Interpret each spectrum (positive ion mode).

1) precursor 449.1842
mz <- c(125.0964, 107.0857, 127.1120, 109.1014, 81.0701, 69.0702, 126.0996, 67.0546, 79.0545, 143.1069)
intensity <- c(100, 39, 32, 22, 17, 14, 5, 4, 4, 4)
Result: Low-mass fragments fit 127.1120 C8H15O+, 125.0964 C8H13O+, 109.1014 C8H13+, 107.0857 C8H11+, 81.0701 C6H9+, 69.0702 C5H9+. Formula candidates: C20H33O9S+ (score 0.24, explains 93%); C22H30N2O6P+ (score 0.17, explains 96%); C23H30ClN2O5+ (score 0.13, explains 96%). It comes off at 3.2 min.

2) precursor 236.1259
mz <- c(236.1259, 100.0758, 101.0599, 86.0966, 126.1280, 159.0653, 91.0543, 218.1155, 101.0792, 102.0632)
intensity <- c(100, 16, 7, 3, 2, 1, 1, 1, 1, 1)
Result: Low-mass fragments fit 126.1280 C8H16N+, 101.0599 C5H9O2+, 100.0758 C5H10NO+, 86.0966 C5H12N+. Often a marker: 86.0966 (leucine or isoleucine immonium); isomers are possible. Formula candidates: C11H19NNaO3+ (score 0.21, explains 89%). It comes off at 3.0 min.

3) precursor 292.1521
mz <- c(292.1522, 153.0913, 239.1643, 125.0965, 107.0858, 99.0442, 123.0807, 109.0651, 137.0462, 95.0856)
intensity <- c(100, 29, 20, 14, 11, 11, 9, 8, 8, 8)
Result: Low-mass fragments fit 137.0462 C5H5N4O+, 125.0965 C8H13O+, 123.0807 C8H11O+, 109.0651 C7H9O+, 107.0858 C8H11+, 99.0442 C5H7O2+, 95.0856 C7H11+. Formula candidates: C14H23NNaO4+ (score 0.09, explains 95%). It comes off at 2.8 min.

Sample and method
Organism or sample type: Homo sapiens
Mass spectrometer: Q Exactive
Study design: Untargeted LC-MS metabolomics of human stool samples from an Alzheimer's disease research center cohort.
Material: stool
Study: U19 Stanford ADRC Samples
Keywords: metabolomics, stool samples
